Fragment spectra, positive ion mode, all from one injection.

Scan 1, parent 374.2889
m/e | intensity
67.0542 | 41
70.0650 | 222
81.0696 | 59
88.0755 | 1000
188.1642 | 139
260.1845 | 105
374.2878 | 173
Ion C20H40NO5+, likely [M+H]+ of C20H39NO5; structure open. Retention 5.0 min.
Annotated peaks: 374.2878 precursor | 260.1845 C13H26NO4+ | 188.1642 C10H22NO2+ | 88.0755 C4H10NO+ | 81.0696 C6H9+ | 70.0650 C4H8N+ | 67.0542 C5H7+

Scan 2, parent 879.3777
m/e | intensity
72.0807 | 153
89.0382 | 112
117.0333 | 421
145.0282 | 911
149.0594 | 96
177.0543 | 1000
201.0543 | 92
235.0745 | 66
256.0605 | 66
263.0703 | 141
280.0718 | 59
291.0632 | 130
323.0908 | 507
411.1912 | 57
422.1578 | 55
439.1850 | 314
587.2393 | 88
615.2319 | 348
Ion C48H55N4O12+, likely [M+H]+ of C48H54N4O12; structure open. This scan alone may not settle the call. Retention 5.0 min.
Annotated peaks: 615.2319 C34H35N2O9+ | 587.2393 C33H35N2O8+ | 439.1850 C24H27N2O6+ | 411.1912 C23H27N2O5+ | 323.0908 C19H15O5+ | 291.0632 C16H9N3O3+• | 280.0718 C15H10N3O3+ | 263.0703 C17H11O3+ | 256.0605 C14H10NO4+ | 235.0745 C16H11O2+ | 201.0543 C12H9O3+ | 177.0543 C10H9O3+ | 149.0594 C9H9O2+ | 145.0282 C9H5O2+ | 117.0333 C8H5O+ | 89.0382 C7H5+ | 72.0807 C4H10N+

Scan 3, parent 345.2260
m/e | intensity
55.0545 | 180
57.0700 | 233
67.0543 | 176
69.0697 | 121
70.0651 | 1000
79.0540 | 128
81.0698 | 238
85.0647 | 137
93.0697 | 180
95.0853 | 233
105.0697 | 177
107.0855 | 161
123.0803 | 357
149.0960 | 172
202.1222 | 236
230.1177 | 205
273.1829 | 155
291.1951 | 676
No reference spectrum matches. Formula: undetermined. Mass differences fit 3 H2O to 291.1951. By mass alone: 149.0960 C10H13O+, 123.0803 C8H11O+, 107.0855 C8H11+, 105.0697 C8H9+, 95.0853 C7H11+, 93.0697 C7H9+, 85.0647 C5H9O+, 81.0698 C6H9+, 79.0540 C6H7+, 70.0651 C4H8N+, 69.0697 C5H9+, 67.0543 C5H7+, 57.0700 C4H9+, 55.0545 C4H7+. Commonly read as 70.0651 (proline immonium), though other structures fit. Retention 5.0 min.

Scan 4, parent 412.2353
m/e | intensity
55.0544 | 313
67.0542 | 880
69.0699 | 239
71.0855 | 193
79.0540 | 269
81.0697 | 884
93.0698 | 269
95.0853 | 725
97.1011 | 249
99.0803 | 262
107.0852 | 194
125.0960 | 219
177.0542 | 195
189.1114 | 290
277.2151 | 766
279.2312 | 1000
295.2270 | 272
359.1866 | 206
Ion C18H38NO7S+, likely [M+NH4]+ of C18H34O7S; structure open. Retention 5.0 min.
Annotated peaks: 189.1114 C9H17O4+ | 177.0542 C10H9O3+ | 125.0960 C8H13O+ | 107.0852 C8H11+ | 99.0803 C6H11O+ | 97.1011 C7H13+ | 95.0853 C7H11+ | 93.0698 C7H9+ | 81.0697 C6H9+ | 79.0540 C6H7+ | 71.0855 C5H11+ | 69.0699 C5H9+ | 67.0542 C5H7+ | 55.0544 C4H7+

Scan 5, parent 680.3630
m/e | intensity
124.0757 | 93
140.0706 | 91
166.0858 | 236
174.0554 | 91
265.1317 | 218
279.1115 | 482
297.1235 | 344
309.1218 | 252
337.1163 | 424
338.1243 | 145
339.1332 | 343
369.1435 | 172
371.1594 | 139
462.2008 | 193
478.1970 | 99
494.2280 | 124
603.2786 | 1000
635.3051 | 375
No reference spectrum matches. Formula: undetermined. Mass differences fit C2H7N to 635.3051. By mass alone: 140.0706 C7H10NO2+, 124.0757 C7H10NO+. Retention 5.0 min.

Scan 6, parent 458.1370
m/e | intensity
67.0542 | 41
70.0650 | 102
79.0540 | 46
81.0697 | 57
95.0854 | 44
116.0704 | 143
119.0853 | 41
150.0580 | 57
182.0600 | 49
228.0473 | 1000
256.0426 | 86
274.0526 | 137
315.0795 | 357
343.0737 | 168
Tentative composition C22H24N3O6S+. Likely class: Carboxylic acids and derivatives. Retention 5.1 min.
Annotated peaks: 343.0737 C17H15N2O4S+ | 315.0795 C16H15N2O3S+ | 274.0526 C14H12NO3S+ | 256.0426 C14H10NO2S+ | 228.0473 C13H10NOS+ | 150.0580 C5H12NO2S+ | 119.0853 C9H11+ | 116.0704 C5H10NO2+ | 95.0854 C7H11+ | 81.0697 C6H9+ | 79.0540 C6H7+ | 70.0650 C4H8N+ | 67.0542 C5H7+
Candidates for C22H23N3O6S [M+H]+, with the chance of each: O=C(NC(CO)C(=O)N1CCCC1C(=O)O)C1CSC(c2ccc3ccccc3c2O)=N1 (in silico) (16%) | not listed (84%)

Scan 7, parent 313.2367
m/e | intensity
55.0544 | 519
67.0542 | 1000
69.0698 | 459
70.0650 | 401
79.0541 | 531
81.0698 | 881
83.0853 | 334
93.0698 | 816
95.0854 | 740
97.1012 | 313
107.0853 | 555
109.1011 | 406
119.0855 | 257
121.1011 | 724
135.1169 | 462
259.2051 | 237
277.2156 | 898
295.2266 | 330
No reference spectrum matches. Formula: undetermined. Mass differences fit H2O to 295.2266, 2 H2O to 277.2156, 3 H2O to 259.2051. By mass alone: 135.1169 C10H15+, 121.1011 C9H13+, 109.1011 C8H13+, 107.0853 C8H11+, 97.1012 C7H13+, 95.0854 C7H11+, 93.0698 C7H9+, 83.0853 C6H11+, 81.0698 C6H9+, 79.0541 C6H7+, 70.0650 C4H8N+, 69.0698 C5H9+, 67.0542 C5H7+, 55.0544 C4H7+. Commonly read as 70.0650 (proline immonium), though other structures fit. Retention 5.2 min.

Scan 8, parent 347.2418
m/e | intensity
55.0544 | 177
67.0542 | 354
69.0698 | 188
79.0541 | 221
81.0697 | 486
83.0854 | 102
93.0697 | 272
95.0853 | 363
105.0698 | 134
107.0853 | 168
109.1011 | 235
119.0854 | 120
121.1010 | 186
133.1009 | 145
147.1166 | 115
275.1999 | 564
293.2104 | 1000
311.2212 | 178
Ion C18H35O6+, likely [M+H]+ of C18H34O6; structure open. Retention 5.2 min.
Annotated peaks: 311.2212 C18H31O4+ (loss of 2 H2O) | 293.2104 C18H29O3+ (loss of 3 H2O) | 275.1999 C18H27O2+ (loss of H8O4) | 147.1166 C11H15+ | 133.1009 C10H13+ | 121.1010 C9H13+ | 119.0854 C9H11+ | 109.1011 C8H13+ | 107.0853 C8H11+ | 105.0698 C8H9+ | 95.0853 C7H11+ | 93.0697 C7H9+ | 83.0854 C6H11+ | 81.0697 C6H9+ | 79.0541 C6H7+ | 69.0698 C5H9+ | 67.0542 C5H7+ | 55.0544 C4H7+
Candidates for C18H34O6 [M+H]+, with the chance of each: Phloionic acid, O=C(O)CCCCCCCC(O)C(O)CCCCCCCC(=O)O (30%) | not listed (70%)

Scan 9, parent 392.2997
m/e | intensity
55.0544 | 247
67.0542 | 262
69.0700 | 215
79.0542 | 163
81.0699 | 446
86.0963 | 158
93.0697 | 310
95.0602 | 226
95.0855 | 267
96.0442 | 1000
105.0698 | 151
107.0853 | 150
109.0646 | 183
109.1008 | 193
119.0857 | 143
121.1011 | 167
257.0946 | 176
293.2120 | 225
Tentative composition C20H42NO6+. Another ion of the same compound would help confirm this. Retention 5.2 min.
Annotated peaks: 121.1011 C9H13+ | 119.0857 C9H11+ | 109.1008 C8H13+ | 109.0646 C7H9O+ | 107.0853 C8H11+ | 105.0698 C8H9+ | 96.0442 C5H6NO+ | 95.0855 C7H11+ | 93.0697 C7H9+ | 86.0963 C5H12N+ | 81.0699 C6H9+ | 79.0542 C6H7+ | 69.0700 C5H9+ | 67.0542 C5H7+ | 55.0544 C4H7+

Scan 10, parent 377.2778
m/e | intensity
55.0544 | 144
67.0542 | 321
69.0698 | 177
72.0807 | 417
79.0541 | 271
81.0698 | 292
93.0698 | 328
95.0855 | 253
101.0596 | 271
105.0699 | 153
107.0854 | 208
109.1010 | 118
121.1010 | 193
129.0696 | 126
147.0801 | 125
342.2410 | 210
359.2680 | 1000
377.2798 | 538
Tentative composition C22H37N2O3+. The call may need more than this one scan. Retention 5.2 min.
Annotated peaks: 377.2798 precursor | 359.2680 C22H35N2O2+ (loss of H2O) | 342.2410 C22H32NO2+ (loss of H2O + NH3) | 147.0801 C10H11O+ | 129.0696 C10H9+ | 121.1010 C9H13+ | 109.1010 C8H13+ | 107.0854 C8H11+ | 105.0699 C8H9+ | 101.0596 C5H9O2+ | 95.0855 C7H11+ | 93.0698 C7H9+ | 81.0698 C6H9+ | 79.0541 C6H7+ | 72.0807 C4H10N+ | 69.0698 C5H9+ | 67.0542 C5H7+ | 55.0544 C4H7+

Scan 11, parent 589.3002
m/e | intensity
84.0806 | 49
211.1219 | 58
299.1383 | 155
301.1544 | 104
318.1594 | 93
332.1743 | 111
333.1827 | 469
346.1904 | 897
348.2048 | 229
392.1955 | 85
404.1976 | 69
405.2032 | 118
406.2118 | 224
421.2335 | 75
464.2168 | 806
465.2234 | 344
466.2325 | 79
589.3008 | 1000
Ion C33H41N4O6+, likely [M+H]+ of C33H40N4O6; structure open. Likely class: Tetrapyrroles and derivatives. Retention 5.3 min.
Annotated peaks: 589.3008 precursor | 466.2325 C26H32N3O5+ | 465.2234 C26H31N3O5+• | 464.2168 C26H30N3O5+ | 421.2335 C22H33N2O6+ | 406.2118 C24H28N3O3+ | 405.2032 C24H27N3O3+• | 392.1955 C23H26N3O3+ | 348.2048 C19H28N2O4+• | 346.1904 C22H24N3O+ | 333.1827 C21H23N3O+• | 332.1743 C21H22N3O+ | 318.1594 C20H20N3O+ | 301.1544 C17H21N2O3+ | 299.1383 C17H19N2O3+ | 211.1219 C14H15N2+ | 84.0806 C5H10N+
Candidates for C33H40N4O6 [M+H]+, with the chance of each: CC=C1C(=CC2=NC(=Cc3[nH]c(CC4NC(=O)C(CC)=C4C)c(C)c3CCC(=O)O)C(CCC(=O)O)=C2C)NC(=O)C1C (in silico) (10%) | not listed (90%)

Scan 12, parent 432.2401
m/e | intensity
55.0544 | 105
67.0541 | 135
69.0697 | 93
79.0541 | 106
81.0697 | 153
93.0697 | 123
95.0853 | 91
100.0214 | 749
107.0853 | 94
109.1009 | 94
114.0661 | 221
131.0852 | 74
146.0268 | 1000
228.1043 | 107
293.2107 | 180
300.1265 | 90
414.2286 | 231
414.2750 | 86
Tentative composition C21H38NO6S+. This scan alone may not settle the call. Retention 5.3 min.
Annotated peaks: 414.2286 C21H36NO5S+ (loss of H2O) | 300.1265 C14H22NO4S+ | 293.2107 C18H29O3+ | 228.1043 C11H18NO2S+ | 146.0268 C5H8NO2S+ | 131.0852 C10H11+ | 109.1009 C8H13+ | 107.0853 C8H11+ | 100.0214 C4H6NS+ | 95.0853 C7H11+ | 93.0697 C7H9+ | 81.0697 C6H9+ | 79.0541 C6H7+ | 69.0697 C5H9+ | 67.0541 C5H7+ | 55.0544 C4H7+

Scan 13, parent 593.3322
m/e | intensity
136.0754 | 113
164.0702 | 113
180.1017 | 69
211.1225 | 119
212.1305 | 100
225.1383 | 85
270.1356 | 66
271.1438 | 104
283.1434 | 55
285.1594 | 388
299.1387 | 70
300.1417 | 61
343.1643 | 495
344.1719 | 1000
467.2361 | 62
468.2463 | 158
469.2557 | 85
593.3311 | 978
Ion C33H45N4O6+, likely [M+H]+ of C33H44N4O6; structure open. Likely class: Tetrapyrroles and derivatives. Retention 5.3 min.
Annotated peaks: 593.3311 precursor | 344.1719 C19H24N2O4+• | 343.1643 C19H23N2O4+ | 299.1387 C17H19N2O3+ | 285.1594 C17H21N2O2+ | 283.1434 C17H19N2O2+ | 271.1438 C16H19N2O2+ | 225.1383 C15H17N2+ | 212.1305 C14H16N2+• | 211.1225 C14H15N2+ | 180.1017 C10H14NO2+ | 164.0702 C9H10NO2+ | 136.0754 C8H10NO+
Candidates for C33H44N4O6 [M+H]+, with the chance of each: CCC1=C(C)C(CC2=NC(=Cc3[nH]c(CC4NC(=O)C(C)C4CC)c(C)c3CCC(=O)O)C(CCC(=O)O)=C2C)NC1=O (in silico) (17%) | not listed (83%)

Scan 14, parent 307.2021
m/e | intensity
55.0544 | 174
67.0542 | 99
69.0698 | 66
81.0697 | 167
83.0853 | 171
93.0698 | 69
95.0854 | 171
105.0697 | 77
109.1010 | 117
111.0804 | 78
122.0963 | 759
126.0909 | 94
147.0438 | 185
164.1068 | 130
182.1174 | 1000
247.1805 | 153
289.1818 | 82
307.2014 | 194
Tentative composition C17H27N2O3+. Retention 5.3 min.
Annotated peaks: 307.2014 precursor | 247.1805 C15H23N2O+ (loss of C2H4O2) | 182.1174 C10H16NO2+ | 164.1068 C10H14NO+ | 147.0438 C9H7O2+ | 126.0909 C7H12NO+ | 122.0963 C8H12N+ | 111.0804 C7H11O+ | 109.1010 C8H13+ | 105.0697 C8H9+ | 95.0854 C7H11+ | 93.0698 C7H9+ | 83.0853 C6H11+ | 81.0697 C6H9+ | 69.0698 C5H9+ | 67.0542 C5H7+ | 55.0544 C4H7+

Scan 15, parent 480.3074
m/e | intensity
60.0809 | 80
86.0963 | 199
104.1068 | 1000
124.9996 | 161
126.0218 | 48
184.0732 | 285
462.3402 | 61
Likely the lipid LPC 15:1 (C23H46NO7P, [M+H]+). Retention 5.3 min.
Annotated peaks: 184.0732 C5H15NO4P+ | 124.9996 C2H6O4P+ | 104.1068 C5H14NO+ | 86.0963 C5H12N+ | 60.0809 C3H10N+

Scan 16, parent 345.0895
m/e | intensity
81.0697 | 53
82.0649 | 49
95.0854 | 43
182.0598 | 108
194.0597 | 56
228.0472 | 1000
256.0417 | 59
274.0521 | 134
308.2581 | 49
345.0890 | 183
Ion C17H17N2O4S+, likely [M+H]+ of C17H16N2O4S; structure open. Retention 5.3 min.
Annotated peaks: 345.0890 precursor | 274.0521 C14H12NO3S+ (loss of C3H5NO) | 256.0417 C14H10NO2S+ (loss of C3H7NO2) | 228.0472 C13H10NOS+ | 194.0597 C13H8NO+ | 182.0598 C12H8NO+ | 95.0854 C7H11+ | 82.0649 C5H8N+ | 81.0697 C6H9+

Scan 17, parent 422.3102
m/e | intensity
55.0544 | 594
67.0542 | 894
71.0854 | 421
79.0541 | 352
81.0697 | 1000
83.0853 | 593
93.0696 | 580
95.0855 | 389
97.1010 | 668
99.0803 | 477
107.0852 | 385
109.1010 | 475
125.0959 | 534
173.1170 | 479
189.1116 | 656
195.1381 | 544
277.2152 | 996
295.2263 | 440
Likely the lipid MG 18:1;O3 (C21H40O7, [M+NH4]+). Retention 5.3 min.
Annotated peaks: 295.2263 C18H31O3+ | 277.2152 C18H29O2+ | 195.1381 C12H19O2+ | 189.1116 C9H17O4+ | 173.1170 C9H17O3+ | 125.0959 C8H13O+ | 109.1010 C8H13+ | 107.0852 C8H11+ | 99.0803 C6H11O+ | 97.1010 C7H13+ | 95.0855 C7H11+ | 93.0696 C7H9+ | 83.0853 C6H11+ | 81.0697 C6H9+ | 79.0541 C6H7+ | 71.0854 C5H11+ | 67.0542 C5H7+ | 55.0544 C4H7+

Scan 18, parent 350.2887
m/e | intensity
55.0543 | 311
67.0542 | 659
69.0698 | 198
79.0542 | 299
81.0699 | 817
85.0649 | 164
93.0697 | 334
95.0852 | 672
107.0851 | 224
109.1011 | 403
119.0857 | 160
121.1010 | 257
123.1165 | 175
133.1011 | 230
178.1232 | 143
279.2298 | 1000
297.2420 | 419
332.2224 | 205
Ion C18H40NO5+, likely [M+NH4]+ of C18H36O5; structure open. Likely class: Fatty Acyls. Retention 5.3 min.
Annotated peaks: 297.2420 C18H33O3+ (loss of 2 H2O + NH3) | 178.1232 C11H16NO+ | 133.1011 C10H13+ | 123.1165 C9H15+ | 121.1010 C9H13+ | 119.0857 C9H11+ | 109.1011 C8H13+ | 107.0851 C8H11+ | 95.0852 C7H11+ | 93.0697 C7H9+ | 85.0649 C5H9O+ | 81.0699 C6H9+ | 79.0542 C6H7+ | 69.0698 C5H9+ | 67.0542 C5H7+ | 55.0543 C4H7+
Candidates for C18H36O5 [M+NH4]+, with the chance of each: Isophloionolic acid, O=C(O)CCCCCCCC(O)C(O)CCCCCCCCO (19%) | not listed (81%)

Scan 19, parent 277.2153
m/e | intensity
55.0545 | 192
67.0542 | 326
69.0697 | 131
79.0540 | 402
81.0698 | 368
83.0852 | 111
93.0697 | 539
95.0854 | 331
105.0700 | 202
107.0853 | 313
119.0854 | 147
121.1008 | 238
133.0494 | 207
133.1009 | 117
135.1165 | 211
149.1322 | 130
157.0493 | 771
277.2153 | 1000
The ion is C18H29O2+. Retention 5.4 min.
Annotated peaks: 277.2153 precursor | 149.1322 C11H17+ | 135.1165 C10H15+ | 133.1009 C10H13+ | 121.1008 C9H13+ | 119.0854 C9H11+ | 107.0853 C8H11+ | 105.0700 C8H9+ | 95.0854 C7H11+ | 93.0697 C7H9+ | 83.0852 C6H11+ | 81.0698 C6H9+ | 79.0540 C6H7+ | 69.0697 C5H9+ | 67.0542 C5H7+ | 55.0545 C4H7+

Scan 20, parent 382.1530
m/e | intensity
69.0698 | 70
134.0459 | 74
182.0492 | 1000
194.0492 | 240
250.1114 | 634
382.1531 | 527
Likely CSc1nc(NCC=C(C)C)c2ncn(C3OC(CO)C(O)C3O)c2n1 (C16H23N5O4S, [M+H]+). Likely class: Purine nucleosides. Retention 5.4 min.
Annotated peaks: 382.1531 precursor | 250.1114 C11H16N5S+ from *n1cnc2c(NCC=C(C)C)nc(SC)nc21 | 194.0492 C7H8N5S+ | 182.0492 C6H8N5S+ | 134.0459 C5H4N5+ | 69.0698 C5H9+ from *CC=C(C)C
Candidates for C16H23N5O4S [M+H]+, with the chance of each: CSc1nc(NCC=C(C)C)c2ncn(C3OC(CO)C(O)C3O)c2n1 (78%) | not listed (22%)

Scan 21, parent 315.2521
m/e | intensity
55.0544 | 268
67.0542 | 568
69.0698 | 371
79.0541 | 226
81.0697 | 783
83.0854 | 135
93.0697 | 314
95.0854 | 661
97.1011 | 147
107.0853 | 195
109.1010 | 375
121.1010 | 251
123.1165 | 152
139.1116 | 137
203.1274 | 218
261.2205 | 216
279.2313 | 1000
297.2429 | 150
Tentatively the lipid FA 18:1;O2 (C18H34O4, [M+H]+). Retention 5.4 min.
Annotated peaks: 297.2429 C18H33O3+ (loss of H2O) | 279.2313 C18H31O2+ (loss of 2 H2O) | 261.2205 C18H29O+ (loss of 3 H2O) | 203.1274 C10H19O4+ | 139.1116 C9H15O+ | 123.1165 C9H15+ | 121.1010 C9H13+ | 109.1010 C8H13+ | 107.0853 C8H11+ | 97.1011 C7H13+ | 95.0854 C7H11+ | 93.0697 C7H9+ | 83.0854 C6H11+ | 81.0697 C6H9+ | 79.0541 C6H7+ | 69.0698 C5H9+ | 67.0542 C5H7+ | 55.0544 C4H7+

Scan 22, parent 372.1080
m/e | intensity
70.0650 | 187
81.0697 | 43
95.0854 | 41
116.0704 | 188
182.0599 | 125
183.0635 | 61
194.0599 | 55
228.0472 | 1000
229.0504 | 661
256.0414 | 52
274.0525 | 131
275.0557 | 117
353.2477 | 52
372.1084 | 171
Tentative composition C19H19N2O4S+. The selected precursor is its M+1 isotope peak. Retention 5.4 min.

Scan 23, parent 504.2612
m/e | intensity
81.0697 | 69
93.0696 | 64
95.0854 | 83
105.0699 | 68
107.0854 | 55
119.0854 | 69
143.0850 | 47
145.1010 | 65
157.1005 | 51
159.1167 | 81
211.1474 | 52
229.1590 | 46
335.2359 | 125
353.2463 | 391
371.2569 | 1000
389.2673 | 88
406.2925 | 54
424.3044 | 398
The ion is C24H42NO8S+. Some main peaks are unassigned, so the spectrum may be mixed. Retention 5.4 min.

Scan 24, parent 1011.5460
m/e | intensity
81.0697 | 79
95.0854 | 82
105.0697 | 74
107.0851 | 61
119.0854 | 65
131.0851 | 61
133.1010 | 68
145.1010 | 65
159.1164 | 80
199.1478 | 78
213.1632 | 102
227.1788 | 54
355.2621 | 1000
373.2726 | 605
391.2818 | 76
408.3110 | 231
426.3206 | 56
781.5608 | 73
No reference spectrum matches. Formula: undetermined. By mass alone: 159.1164 C12H15+, 145.1010 C11H13+, 133.1010 C10H13+, 131.0851 C10H11+, 119.0854 C9H11+, 107.0851 C8H11+, 105.0697 C8H9+, 95.0854 C7H11+, 81.0697 C6H9+. Retention 5.4 min.

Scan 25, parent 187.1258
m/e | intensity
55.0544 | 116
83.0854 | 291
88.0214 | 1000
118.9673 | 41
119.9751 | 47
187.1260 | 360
Likely 3-cyclohexyl-1,1-dimethylthiourea, CN(C)C(=S)NC1CCCCC1 (C9H18N2S, [M+H]+). Retention 5.4 min.
Annotated peaks: 187.1260 precursor | 88.0214 C3H6NS+ (loss of C6H13N) | 83.0854 C6H11+ from *C1CCCCC1 | 55.0544 C4H7+
Candidates for C9H18N2S [M+H]+, with the chance of each: 3-cyclohexyl-1,1-dimethylthiourea, CN(C)C(=S)NC1CCCCC1 (73%) | not listed (27%)

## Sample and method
Organism or sample type: Mus musculus
Mass spectrometer: Q Exactive
Study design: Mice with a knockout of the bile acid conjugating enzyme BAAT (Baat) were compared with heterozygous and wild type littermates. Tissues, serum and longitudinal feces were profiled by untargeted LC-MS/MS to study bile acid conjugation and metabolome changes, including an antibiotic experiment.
Material: feces
Extract: 70% methanol
Genotype: wild type
Title: BAAT knockout mouse metabolome
Repository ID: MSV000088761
